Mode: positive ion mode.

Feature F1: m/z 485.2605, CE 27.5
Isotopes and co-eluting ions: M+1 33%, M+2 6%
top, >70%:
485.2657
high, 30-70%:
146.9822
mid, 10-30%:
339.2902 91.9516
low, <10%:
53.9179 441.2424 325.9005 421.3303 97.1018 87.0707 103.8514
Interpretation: Likely formula C23H43O7P ([M+Na]+, ion C23H43NaO7P+). Likely class: Glycerophospholipids. RT = 3.4 min.
Ranked candidates for C23H43O7P [M+Na]+: CCCCCCCCC=CCCCCCCCC(=O)OCC(O)COP1(=O)OCCO1 (in silico): 0.14 | not listed: 0.86
Peaks: 485.2657 C23H43NaO7P+ (precursor) | 146.9822 C2H5NaO4P+ | 97.1018 C7H13+

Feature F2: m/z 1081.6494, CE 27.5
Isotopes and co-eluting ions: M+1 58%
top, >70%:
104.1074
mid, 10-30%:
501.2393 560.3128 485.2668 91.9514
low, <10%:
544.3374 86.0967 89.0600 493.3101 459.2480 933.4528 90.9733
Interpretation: Best ion formula, uncertain: C52H104KN2O14P2+. This ion alone may not settle the call. RT = 3.3 min.
Peaks: 104.1074 C5H14NO+ | 86.0967 C5H12N+

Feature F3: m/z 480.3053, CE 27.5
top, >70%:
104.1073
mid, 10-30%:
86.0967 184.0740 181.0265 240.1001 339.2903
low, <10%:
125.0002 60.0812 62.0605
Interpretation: Composition C23H47NO7P+; not identified further. Likely class: Glycerophospholipids. This scan alone may not settle the call. The spectrum may be mixed. RT = 3.5 min.
Peaks: 339.2903 C21H39O3+ | 240.1001 C8H19NO5P+ | 184.0740 C5H15NO4P+ | 181.0265 C5H10O5P+ | 125.0002 C2H6O4P+ | 104.1073 C5H14NO+ | 86.0967 C5H12N+ | 60.0812 C3H10N+

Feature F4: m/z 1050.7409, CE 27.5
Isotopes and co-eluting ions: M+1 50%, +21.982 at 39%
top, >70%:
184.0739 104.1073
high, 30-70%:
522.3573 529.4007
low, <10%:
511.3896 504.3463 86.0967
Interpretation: Small ions: 104.1073 C5H14NO+, 86.0967 C5H12N+. RT = 3.3 min

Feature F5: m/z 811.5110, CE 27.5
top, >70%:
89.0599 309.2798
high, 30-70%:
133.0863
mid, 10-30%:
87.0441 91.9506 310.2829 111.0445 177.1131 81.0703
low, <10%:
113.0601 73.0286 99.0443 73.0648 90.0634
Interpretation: Small ions: 89.0599 C4H9O2+, 87.0441 C4H7O2+, 81.0703 C6H9+, 73.0286 C3H5O2+. The spectrum may be mixed. RT = 3.4 min

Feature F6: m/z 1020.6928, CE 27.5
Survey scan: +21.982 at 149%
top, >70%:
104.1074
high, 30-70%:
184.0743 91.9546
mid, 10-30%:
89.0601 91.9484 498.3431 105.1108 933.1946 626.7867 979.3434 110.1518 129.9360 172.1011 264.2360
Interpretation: Small ions: 104.1074 C5H14NO+, 89.0601 C4H9O2+. RT = 3.4 min

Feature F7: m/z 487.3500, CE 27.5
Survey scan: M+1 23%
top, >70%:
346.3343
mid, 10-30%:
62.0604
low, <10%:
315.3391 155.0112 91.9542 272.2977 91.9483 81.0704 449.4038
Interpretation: Precursor loses C2H8NO4P to 346.3343. Small ions: 62.0604 C2H8NO+. RT = 3.4 min

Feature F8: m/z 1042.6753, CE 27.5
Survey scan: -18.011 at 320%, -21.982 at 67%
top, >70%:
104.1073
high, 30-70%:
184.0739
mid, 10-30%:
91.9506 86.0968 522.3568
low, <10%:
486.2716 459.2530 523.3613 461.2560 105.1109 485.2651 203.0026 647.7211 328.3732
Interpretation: Small ions: 104.1073 C5H14NO+, 86.0968 C5H12N+. RT = 3.4 min

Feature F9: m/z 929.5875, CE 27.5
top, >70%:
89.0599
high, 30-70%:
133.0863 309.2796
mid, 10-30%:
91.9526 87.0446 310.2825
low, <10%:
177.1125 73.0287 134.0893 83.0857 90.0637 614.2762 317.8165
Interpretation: Small ions: 89.0599 C4H9O2+, 87.0446 C4H7O2+, 83.0857 C6H11+, 73.0287 C3H5O2+. The spectrum may be mixed. RT = 3.4 min

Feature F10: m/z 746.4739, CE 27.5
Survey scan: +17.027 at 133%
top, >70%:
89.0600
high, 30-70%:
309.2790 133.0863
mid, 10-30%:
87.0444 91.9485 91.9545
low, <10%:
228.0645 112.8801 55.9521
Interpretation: Small ions: 89.0600 C4H9O2+, 87.0444 C4H7O2+. RT = 3.4 min

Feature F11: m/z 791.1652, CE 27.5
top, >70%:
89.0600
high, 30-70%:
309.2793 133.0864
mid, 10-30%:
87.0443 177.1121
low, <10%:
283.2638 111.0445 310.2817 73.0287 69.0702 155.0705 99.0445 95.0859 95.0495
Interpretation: Small ions: 95.0859 C7H11+, 89.0600 C4H9O2+, 87.0443 C4H7O2+, 73.0287 C3H5O2+, 69.0702 C5H9+. RT = 3.3 min

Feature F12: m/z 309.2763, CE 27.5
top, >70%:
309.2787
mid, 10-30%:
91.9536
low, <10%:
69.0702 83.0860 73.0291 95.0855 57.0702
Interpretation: Best ion formula, uncertain: C20H37O2+. RT = 3.4 min.
Peaks: 309.2787 C20H37O2+ (precursor) | 95.0855 C7H11+ | 83.0860 C6H11+ | 73.0291 C3H5O2+ | 69.0702 C5H9+ | 57.0702 C4H9+

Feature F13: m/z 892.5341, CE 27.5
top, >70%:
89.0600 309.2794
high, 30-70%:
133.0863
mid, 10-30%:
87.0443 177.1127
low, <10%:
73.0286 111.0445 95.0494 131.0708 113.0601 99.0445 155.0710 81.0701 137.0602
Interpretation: Small ions: 89.0600 C4H9O2+, 87.0443 C4H7O2+, 73.0286 C3H5O2+. The spectrum may be mixed. RT = 3.4 min

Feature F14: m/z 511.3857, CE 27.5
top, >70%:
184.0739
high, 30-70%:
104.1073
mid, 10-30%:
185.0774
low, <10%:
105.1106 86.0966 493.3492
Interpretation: Likely formula C25H52NO6P ([M+NH4]+, ion C25H56N2O6P+). Likely class: Glycerophospholipids. The spectrum may be mixed. RT = 3.4 min.
Peaks: 184.0739 C5H15NO4P+ | 104.1073 C5H14NO+ | 86.0966 C5H12N+

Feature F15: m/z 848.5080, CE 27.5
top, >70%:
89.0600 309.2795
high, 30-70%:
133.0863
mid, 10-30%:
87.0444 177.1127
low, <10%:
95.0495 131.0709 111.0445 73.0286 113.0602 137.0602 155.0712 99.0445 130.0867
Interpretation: Small ions: 89.0600 C4H9O2+, 87.0444 C4H7O2+, 73.0286 C3H5O2+. The spectrum may be mixed. RT = 3.5 min

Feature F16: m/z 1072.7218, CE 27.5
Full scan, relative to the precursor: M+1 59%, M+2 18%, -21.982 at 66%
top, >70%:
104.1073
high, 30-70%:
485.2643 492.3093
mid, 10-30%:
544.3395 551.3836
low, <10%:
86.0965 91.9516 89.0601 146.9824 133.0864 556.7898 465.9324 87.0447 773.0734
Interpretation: Small ions: 104.1073 C5H14NO+, 89.0601 C4H9O2+, 86.0965 C5H12N+. RT = 3.4 min

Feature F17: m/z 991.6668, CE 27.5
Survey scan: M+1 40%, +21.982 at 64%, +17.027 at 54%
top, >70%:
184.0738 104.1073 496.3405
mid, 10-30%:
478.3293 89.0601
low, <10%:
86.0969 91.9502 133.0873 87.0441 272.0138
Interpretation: A weak lead: LPC 16:0, C24H50NO7P, [2M+H]+. This ion alone may not settle the call. RT = 3.4 min.
Peaks: 478.3293 C24H49NO6P+ | 184.0738 C5H15NO4P+ | 104.1073 C5H14NO+ | 86.0969 C5H12N+

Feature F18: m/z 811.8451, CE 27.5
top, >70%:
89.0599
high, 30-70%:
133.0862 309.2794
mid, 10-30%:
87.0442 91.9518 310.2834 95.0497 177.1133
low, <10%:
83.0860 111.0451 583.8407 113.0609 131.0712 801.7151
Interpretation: Small ions: 113.0609 C6H9O2+, 111.0451 C6H7O2+, 89.0599 C4H9O2+, 87.0442 C4H7O2+, 83.0860 C6H11+. The spectrum may be mixed. RT = 3.4 min

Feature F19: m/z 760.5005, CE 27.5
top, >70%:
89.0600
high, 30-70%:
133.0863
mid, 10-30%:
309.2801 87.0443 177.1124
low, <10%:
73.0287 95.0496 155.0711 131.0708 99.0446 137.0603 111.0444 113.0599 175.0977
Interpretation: Small ions: 89.0600 C4H9O2+, 87.0443 C4H7O2+, 73.0287 C3H5O2+. The spectrum may be mixed. RT = 3.4 min

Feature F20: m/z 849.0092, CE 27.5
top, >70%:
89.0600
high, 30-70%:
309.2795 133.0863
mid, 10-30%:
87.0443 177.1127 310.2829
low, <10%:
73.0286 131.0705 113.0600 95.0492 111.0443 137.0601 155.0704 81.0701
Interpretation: Small ions: 89.0600 C4H9O2+, 87.0443 C4H7O2+, 73.0286 C3H5O2+. The spectrum may be mixed. RT = 3.5 min

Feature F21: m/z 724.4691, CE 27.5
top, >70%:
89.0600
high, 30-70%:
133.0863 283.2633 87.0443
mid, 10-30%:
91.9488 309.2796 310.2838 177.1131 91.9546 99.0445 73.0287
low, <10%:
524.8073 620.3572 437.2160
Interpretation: Best ion formula, uncertain: C32H70NO16+. The call may need more than this one scan. RT = 3.3 min.
Ranked candidates for C32H66O16 [M+NH4]+: COCCOCCOCCOCCOCCOCCOCCOCCOCCOCCOCCOCCOCCOCCOCCOC: 0.47 | not listed: 0.53
Peaks: 309.2796 C20H37O2+ | 283.2633 C18H35O2+ | 177.1131 C8H17O4+ | 133.0863 C6H13O3+ | 99.0445 C5H7O2+ | 89.0600 C4H9O2+ | 87.0443 C4H7O2+ | 73.0287 C3H5O2+

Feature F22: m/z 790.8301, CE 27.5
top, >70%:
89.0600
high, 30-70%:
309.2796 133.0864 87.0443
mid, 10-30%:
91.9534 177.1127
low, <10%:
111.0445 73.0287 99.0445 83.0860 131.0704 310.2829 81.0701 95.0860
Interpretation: Small ions: 95.0860 C7H11+, 89.0600 C4H9O2+, 87.0443 C4H7O2+, 83.0860 C6H11+, 81.0701 C6H9+, 73.0287 C3H5O2+. RT = 3.4 min

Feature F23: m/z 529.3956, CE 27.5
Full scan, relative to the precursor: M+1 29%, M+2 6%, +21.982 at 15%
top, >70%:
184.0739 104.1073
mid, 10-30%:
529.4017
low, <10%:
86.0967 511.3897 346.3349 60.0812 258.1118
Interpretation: Small ions: 104.1073 C5H14NO+, 86.0967 C5H12N+. Candidate ion formulas, none certain: C25H58N2O7P+ (96% of fragment height). RT = 3.5 min

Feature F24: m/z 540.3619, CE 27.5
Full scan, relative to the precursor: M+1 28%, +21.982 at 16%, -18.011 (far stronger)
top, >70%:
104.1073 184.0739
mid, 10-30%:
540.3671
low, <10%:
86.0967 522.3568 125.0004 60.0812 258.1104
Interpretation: Likely formula C26H54NO8P ([M+H]+, ion C26H55NO8P+). Likely class: Glycerophospholipids. RT = 3.5 min.
Peaks: 540.3671 C26H55NO8P+ (precursor) | 522.3568 C26H53NO7P+ (loss of H2O) | 184.0739 C5H15NO4P+ | 104.1073 C5H14NO+ | 86.0967 C5H12N+

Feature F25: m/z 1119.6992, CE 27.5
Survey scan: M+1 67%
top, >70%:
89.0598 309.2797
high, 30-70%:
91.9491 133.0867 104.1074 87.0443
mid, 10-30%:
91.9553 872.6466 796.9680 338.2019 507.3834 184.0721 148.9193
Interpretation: Small ions: 104.1074 C5H14NO+, 89.0598 C4H9O2+, 87.0443 C4H7O2+. RT = 3.3 min

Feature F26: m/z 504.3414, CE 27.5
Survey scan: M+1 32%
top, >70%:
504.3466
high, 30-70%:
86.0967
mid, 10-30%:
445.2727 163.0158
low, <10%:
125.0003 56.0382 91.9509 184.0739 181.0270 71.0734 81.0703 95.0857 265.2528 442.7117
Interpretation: Best ion formula, uncertain: C26H51NO6P+. Likely class: Glycerophospholipids. RT = 3.3 min.
Peaks: 504.3466 C26H51NO6P+ (precursor) | 445.2727 C23H42O6P+ (loss of C3H9N) | 184.0739 C5H15NO4P+ | 181.0270 C5H10O5P+ | 163.0158 C5H8O4P+ | 125.0003 C2H6O4P+ | 86.0967 C5H12N+

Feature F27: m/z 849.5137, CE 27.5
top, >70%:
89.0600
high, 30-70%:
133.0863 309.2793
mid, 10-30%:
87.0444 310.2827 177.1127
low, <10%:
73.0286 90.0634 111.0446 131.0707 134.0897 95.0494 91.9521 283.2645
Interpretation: Small ions: 89.0600 C4H9O2+, 87.0444 C4H7O2+, 73.0286 C3H5O2+. The spectrum may be mixed. RT = 3.4 min

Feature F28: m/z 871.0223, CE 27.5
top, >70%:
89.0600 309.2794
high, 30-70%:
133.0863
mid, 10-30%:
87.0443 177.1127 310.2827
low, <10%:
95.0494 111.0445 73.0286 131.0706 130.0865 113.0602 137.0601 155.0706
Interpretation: Small ions: 89.0600 C4H9O2+, 87.0443 C4H7O2+, 73.0286 C3H5O2+. The spectrum may be mixed. RT = 3.5 min

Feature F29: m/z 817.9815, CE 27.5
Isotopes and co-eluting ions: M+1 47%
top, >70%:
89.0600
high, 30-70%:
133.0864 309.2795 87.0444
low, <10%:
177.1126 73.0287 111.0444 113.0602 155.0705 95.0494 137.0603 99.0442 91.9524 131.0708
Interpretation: Small ions: 89.0600 C4H9O2+, 87.0444 C4H7O2+, 73.0287 C3H5O2+. RT = 3.5 min

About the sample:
Sample origin: Mus musculus
Instrument: Thermo Q Exactive Orbitrap
This injection: treatment: vehicle; medium: control diet; material: blood plasma; sample source: Plasma; chromatography: Reversed phase; Thermo Acclaim C30 (150 x 2.1mm,3um); diet: ctrl
Dataset: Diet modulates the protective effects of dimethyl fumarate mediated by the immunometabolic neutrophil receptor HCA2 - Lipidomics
